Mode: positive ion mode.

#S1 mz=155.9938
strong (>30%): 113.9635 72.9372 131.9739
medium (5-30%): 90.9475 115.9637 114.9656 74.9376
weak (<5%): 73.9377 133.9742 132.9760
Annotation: Reads as inorganic or metal-containing ion. RT 12.0 min.

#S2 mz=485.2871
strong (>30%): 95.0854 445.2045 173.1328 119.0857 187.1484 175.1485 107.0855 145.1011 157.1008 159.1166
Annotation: Best ion formula, uncertain: C29H41O6+. A better scan would help confirm this. RT 5.3 min.
Peak formulas, by exact mass: m/z 95.0854 C7H11+; m/z 107.0855 C8H11+; m/z 119.0857 C9H11+; m/z 145.1011 C11H13+; m/z 157.1008 C12H13+; m/z 159.1166 C12H15+; m/z 173.1328 C13H17+; m/z 175.1485 C13H19+; m/z 187.1484 C14H19+

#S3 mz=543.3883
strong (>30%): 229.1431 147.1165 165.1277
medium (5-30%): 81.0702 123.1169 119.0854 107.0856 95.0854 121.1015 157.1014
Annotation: Ion C30H55O8+, likely [M+H]+ of C30H54O8; structure open. RT 5.6 min.
Peak formulas, by exact mass: m/z 81.0702 C6H9+; m/z 95.0854 C7H11+; m/z 107.0856 C8H11+; m/z 119.0854 C9H11+; m/z 121.1015 C9H13+; m/z 123.1169 C9H15+; m/z 147.1165 C11H15+; m/z 157.1014 C12H13+; m/z 165.1277 C11H17O+; m/z 229.1431 C12H21O4+

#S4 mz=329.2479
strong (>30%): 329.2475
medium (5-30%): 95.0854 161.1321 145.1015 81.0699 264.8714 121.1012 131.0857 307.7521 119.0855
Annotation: Best ion formula, uncertain: C22H33O2+. RT 7.7 min.
Peak formulas, by exact mass: m/z 81.0699 C6H9+; m/z 95.0854 C7H11+; m/z 119.0855 C9H11+; m/z 121.1012 C9H13+; m/z 131.0857 C10H11+; m/z 145.1015 C11H13+; m/z 161.1321 C12H17+; m/z 329.2475 C22H33O2+ precursor

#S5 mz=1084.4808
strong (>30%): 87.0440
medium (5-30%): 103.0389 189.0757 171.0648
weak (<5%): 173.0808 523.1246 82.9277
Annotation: Low-mass fragments fit 103.0389 C4H7O3+, 87.0440 C4H7O2+. RT 5.4 min.

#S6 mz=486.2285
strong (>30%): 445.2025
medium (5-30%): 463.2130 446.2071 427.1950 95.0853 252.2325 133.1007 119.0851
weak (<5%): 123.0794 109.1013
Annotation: Formula candidates: C18H36N3O12+, score 0.10. Low-mass fragments fit 133.1007 C10H13+, 119.0851 C9H11+, 95.0853 C7H11+. RT 5.4 min.

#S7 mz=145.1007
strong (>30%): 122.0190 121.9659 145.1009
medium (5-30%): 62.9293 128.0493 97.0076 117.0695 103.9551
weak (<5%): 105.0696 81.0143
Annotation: Best ion formula, uncertain: C11H13+. Possibly formed in the source. Some main peaks are unassigned, so the spectrum may be mixed. RT 5.5 min.

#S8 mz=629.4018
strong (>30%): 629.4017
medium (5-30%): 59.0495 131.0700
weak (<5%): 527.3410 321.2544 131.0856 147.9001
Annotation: Formula candidates: C30H62O11P+, score 0.48. Low-mass fragments fit 131.0856 C10H11+, 131.0700 C6H11O3+, 59.0495 C3H7O+. RT 5.2 min.

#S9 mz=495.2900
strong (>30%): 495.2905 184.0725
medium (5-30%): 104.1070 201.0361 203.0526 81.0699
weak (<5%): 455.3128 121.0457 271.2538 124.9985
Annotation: Low-mass fragments fit 104.1070 C5H14NO+, 81.0699 C6H9+. Commonly read as 104.1070 (choline), though other structures fit. RT 5.9 min.

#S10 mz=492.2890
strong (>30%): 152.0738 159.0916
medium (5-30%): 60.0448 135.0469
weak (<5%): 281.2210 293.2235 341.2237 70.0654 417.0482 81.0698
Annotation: Best ion formula, uncertain: C26H42N3O4S+. RT 5.3 min.
Peak formulas, by exact mass: m/z 60.0448 C2H6NO+; m/z 135.0469 C5H11O2S+; m/z 152.0738 C5H14NO2S+; m/z 159.0916 C10H11N2+; m/z 281.2210 C16H29N2O2+
Possible structures for C26H41N3O4S [M+H]+ (probability): 17% CCCCCCCCCC(=O)NC(Cc1c[nH]c2ccccc12)C(=O)NC(CO)CCS(C)=O (in silico); 83% not listed

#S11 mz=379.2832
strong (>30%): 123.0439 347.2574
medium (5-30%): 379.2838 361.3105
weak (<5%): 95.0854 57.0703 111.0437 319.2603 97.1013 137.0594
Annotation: Ion C23H39O4+, likely [M+H]+ of C23H38O4; structure open. RT 7.5 min.
Peak formulas, by exact mass: m/z 95.0854 C7H11+; m/z 123.0439 C7H7O2+; m/z 347.2574 C22H35O3+; m/z 379.2838 C23H39O4+ precursor

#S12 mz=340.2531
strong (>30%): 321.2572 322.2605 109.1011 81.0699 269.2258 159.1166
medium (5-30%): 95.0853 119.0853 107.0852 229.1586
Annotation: Low-mass fragments fit 119.0853 C9H11+, 109.1011 C8H13+, 107.0852 C8H11+, 95.0853 C7H11+, 81.0699 C6H9+. RT 5.4 min.

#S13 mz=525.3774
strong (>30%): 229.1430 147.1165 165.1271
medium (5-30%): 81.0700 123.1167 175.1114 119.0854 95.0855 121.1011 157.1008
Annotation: Best ion formula, uncertain: C30H53O7+. This ion alone may not settle the call. RT 5.6 min.
Peak formulas, by exact mass: m/z 81.0700 C6H9+; m/z 95.0855 C7H11+; m/z 119.0854 C9H11+; m/z 121.1011 C9H13+; m/z 123.1167 C9H15+; m/z 147.1165 C11H15+; m/z 157.1008 C12H13+; m/z 165.1271 C11H17O+; m/z 175.1114 C12H15O+; m/z 229.1430 C12H21O4+

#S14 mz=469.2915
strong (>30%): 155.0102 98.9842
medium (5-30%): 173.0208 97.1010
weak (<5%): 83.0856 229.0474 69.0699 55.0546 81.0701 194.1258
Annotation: A weak lead: LPG O-16:1, C22H45O8P, [M+H]+. RT 6.9 min.
Peak formulas, by exact mass: m/z 55.0546 C4H7+; m/z 69.0699 C5H9+; m/z 81.0701 C6H9+; m/z 83.0856 C6H11+; m/z 97.1010 C7H13+; m/z 98.9842 H4O4P+; m/z 155.0102 C3H8O5P+; m/z 173.0208 C3H10O6P+; m/z 229.0474 C6H14O7P+

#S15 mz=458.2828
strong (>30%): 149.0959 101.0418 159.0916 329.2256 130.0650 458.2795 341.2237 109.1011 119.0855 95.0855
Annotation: Formula candidates: C26H40N3O2S+, score 0.50. Low-mass fragments fit 159.0916 C10H11N2+, 149.0959 C10H13O+, 130.0650 C9H8N+, 119.0855 C9H11+, 109.1011 C8H13+, 95.0855 C7H11+. Commonly read as 159.0916 (tryptophan immonium), 130.0650 (indole methylene), though other structures fit. RT 6.1 min.

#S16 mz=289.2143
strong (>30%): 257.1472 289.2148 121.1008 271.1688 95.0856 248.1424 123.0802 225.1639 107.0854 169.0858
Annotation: Best ion formula, uncertain: C19H29O2+. RT 6.3 min.
Peak formulas, by exact mass: m/z 95.0856 C7H11+; m/z 107.0854 C8H11+; m/z 121.1008 C9H13+; m/z 123.0802 C8H11O+; m/z 225.1639 C17H21+; m/z 289.2148 C19H29O2+ precursor

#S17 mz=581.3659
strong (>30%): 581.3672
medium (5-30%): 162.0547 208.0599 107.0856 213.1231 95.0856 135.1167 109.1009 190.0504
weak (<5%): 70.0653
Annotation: Low-mass fragments fit 135.1167 C10H15+, 109.1009 C8H13+, 107.0856 C8H11+, 95.0856 C7H11+, 70.0653 C4H8N+. Commonly read as 70.0653 (proline immonium), though other structures fit. RT 5.3 min.

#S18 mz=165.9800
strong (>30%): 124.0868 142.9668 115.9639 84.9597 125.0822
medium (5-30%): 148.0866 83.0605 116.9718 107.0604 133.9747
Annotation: Unassigned. RT 8.4 min.

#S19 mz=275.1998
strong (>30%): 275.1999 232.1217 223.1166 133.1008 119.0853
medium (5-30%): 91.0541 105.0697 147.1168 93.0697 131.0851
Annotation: Composition C18H27O2+; not identified further. RT 5.5 min.
Peak formulas, by exact mass: m/z 91.0541 C7H7+; m/z 93.0697 C7H9+; m/z 105.0697 C8H9+; m/z 119.0853 C9H11+; m/z 131.0851 C10H11+; m/z 133.1008 C10H13+; m/z 147.1168 C11H15+; m/z 275.1999 C18H27O2+ precursor

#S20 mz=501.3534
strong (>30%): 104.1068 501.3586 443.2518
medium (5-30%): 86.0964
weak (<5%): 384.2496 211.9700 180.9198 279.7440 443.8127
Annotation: Low-mass fragments fit 104.1068 C5H14NO+, 86.0964 C5H12N+. Commonly read as 104.1068 (choline), 86.0964 (leucine or isoleucine immonium), though other structures fit. RT 6.5 min.

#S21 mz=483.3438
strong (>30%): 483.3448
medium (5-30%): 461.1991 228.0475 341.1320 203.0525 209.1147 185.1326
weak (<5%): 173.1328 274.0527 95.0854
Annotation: Low-mass fragments fit 173.1328 C13H17+, 95.0854 C7H11+. RT 5.5 min.

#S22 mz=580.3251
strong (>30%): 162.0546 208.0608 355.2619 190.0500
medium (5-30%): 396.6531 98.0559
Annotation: Formula candidates: C34H46NO7+, score 0.52. Assuming C34H46NO7+: main product ions: 355.2619 C24H35O2+, 208.0608 C10H10NO4+, 190.0500 C10H8NO3+, 162.0546 C9H8NO2+. RT 5.6 min.

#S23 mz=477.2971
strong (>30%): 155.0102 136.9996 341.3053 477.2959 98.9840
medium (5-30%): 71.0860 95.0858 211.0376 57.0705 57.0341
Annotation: Best ion formula, uncertain: C24H46O7P+. This ion alone may not settle the call. RT 7.2 min.
Peak formulas, by exact mass: m/z 57.0341 C3H5O+; m/z 57.0705 C4H9+; m/z 71.0860 C5H11+; m/z 95.0858 C7H11+; m/z 98.9840 H4O4P+; m/z 136.9996 C3H6O4P+; m/z 155.0102 C3H8O5P+; m/z 341.3053 C21H41O3+; m/z 477.2959 C24H46O7P+ precursor

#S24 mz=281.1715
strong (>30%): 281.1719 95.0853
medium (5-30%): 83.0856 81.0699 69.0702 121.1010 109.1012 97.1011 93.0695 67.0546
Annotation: Best ion formula, uncertain: C14H26NaO4+. RT 6.5 min.
Peak formulas, by exact mass: m/z 67.0546 C5H7+; m/z 69.0702 C5H9+; m/z 81.0699 C6H9+; m/z 83.0856 C6H11+; m/z 93.0695 C7H9+; m/z 95.0853 C7H11+; m/z 97.1011 C7H13+; m/z 109.1012 C8H13+; m/z 121.1010 C9H13+; m/z 281.1719 C14H26NaO4+ precursor

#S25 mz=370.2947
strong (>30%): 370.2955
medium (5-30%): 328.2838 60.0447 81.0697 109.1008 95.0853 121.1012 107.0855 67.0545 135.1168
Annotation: Best ion formula, uncertain: C21H40NO4+. RT 6.3 min.
Peak formulas, by exact mass: m/z 60.0447 C2H6NO+; m/z 67.0545 C5H7+; m/z 81.0697 C6H9+; m/z 95.0853 C7H11+; m/z 107.0855 C8H11+; m/z 109.1008 C8H13+; m/z 121.1012 C9H13+; m/z 135.1168 C10H15+; m/z 328.2838 C19H38NO3+; m/z 370.2955 C21H40NO4+ precursor

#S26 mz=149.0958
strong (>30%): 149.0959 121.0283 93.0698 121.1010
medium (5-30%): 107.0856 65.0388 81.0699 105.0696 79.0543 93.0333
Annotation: Composition C10H13O+; not identified further. RT 6.7 min.
Peak formulas, by exact mass: m/z 65.0388 C5H5+; m/z 79.0543 C6H7+; m/z 81.0699 C6H9+; m/z 93.0333 C6H5O+; m/z 93.0698 C7H9+; m/z 105.0696 C8H9+; m/z 107.0856 C8H11+; m/z 121.1010 C9H13+; m/z 149.0959 C10H13O+ precursor
Possible structures for C10H12O [M+H]+ (probability): 10% Mesitaldehyde, Cc1cc(C)c(C=O)c(C)c1; 3% Cuminaldehyde, CC(C)c1ccc(C=O)cc1; 3% 2,4,5-trimethylbenzaldehyde, Cc1cc(C)c(C=O)cc1C; 84% not listed

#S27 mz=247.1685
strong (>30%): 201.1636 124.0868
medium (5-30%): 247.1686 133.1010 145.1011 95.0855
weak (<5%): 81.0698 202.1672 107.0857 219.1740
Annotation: Ion C16H23O2+, likely [M+H]+ of C16H22O2; structure open. RT 7.3 min.
Peak formulas, by exact mass: m/z 81.0698 C6H9+; m/z 95.0855 C7H11+; m/z 133.1010 C10H13+; m/z 145.1011 C11H13+; m/z 201.1636 C15H21+; m/z 247.1686 C16H23O2+ precursor
Possible structures for C16H22O2 [M+H]+ (probability): 12% 2-[4-[(1R,2R)-2-methylcyclohexyl]phenyl]propanoic acid, CC(C(=O)O)c1ccc(C2CCCCC2C)cc1; 88% not listed

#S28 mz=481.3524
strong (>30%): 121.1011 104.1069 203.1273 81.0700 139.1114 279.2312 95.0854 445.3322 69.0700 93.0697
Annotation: Best ion formula, uncertain: C28H49O6+. RT 6.0 min.
Peak formulas, by exact mass: m/z 69.0700 C5H9+; m/z 81.0700 C6H9+; m/z 93.0697 C7H9+; m/z 95.0854 C7H11+; m/z 121.1011 C9H13+; m/z 139.1114 C9H15O+; m/z 203.1273 C10H19O4+; m/z 279.2312 C18H31O2+; m/z 445.3322 C28H45O4+

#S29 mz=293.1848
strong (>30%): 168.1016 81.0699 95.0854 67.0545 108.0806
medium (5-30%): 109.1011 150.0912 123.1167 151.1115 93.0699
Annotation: Formula candidates: C16H25N2O3+, score 0.52. Top candidate: [M+H]+ of C16H24N2O3. Assuming C16H25N2O3+: main product ions: 168.1016 C9H14NO2+, 151.1115 C10H15O+, 150.0912 C9H12NO+, 123.1167 C9H15+, 109.1011 C8H13+, 108.0806 C7H10N+, 95.0854 C7H11+, 93.0699 C7H9+, 81.0699 C6H9+, 67.0545 C5H7+. RT 5.2 min.

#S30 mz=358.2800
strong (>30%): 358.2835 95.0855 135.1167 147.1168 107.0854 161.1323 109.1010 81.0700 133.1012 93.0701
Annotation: Low-mass fragments fit 147.1168 C11H15+, 135.1167 C10H15+, 133.1012 C10H13+, 109.1010 C8H13+, 107.0854 C8H11+, 95.0855 C7H11+, 93.0701 C7H9+, 81.0700 C6H9+. RT 5.9 min.

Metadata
Organism or sample type: Mus musculus
Mass spectrometer: Q Exactive
Study design: Fecal metabolomics of male C57BL/6N mice in a sleep deprivation and social defeat stress study, sampled at four time points (surgery, pre-sleep deprivation, post-stress, necropsy). Mice received either MV or BBS treatment, and control groups include ad libitum sleep and home cage animals.
Sleep: sleep deprivation
Method: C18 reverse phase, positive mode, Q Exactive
Extract: methanol-water (1:1)
Time: surgery
Strain: C57BL/6N
Treatment: BBS (control)
Latitude and longitude as deposited: 42.06 N, 87.67 W
Material: stool
Title: ONR Primary - Stool
Keywords: sleep, GNPS, ONR, Stool, Metabolomics
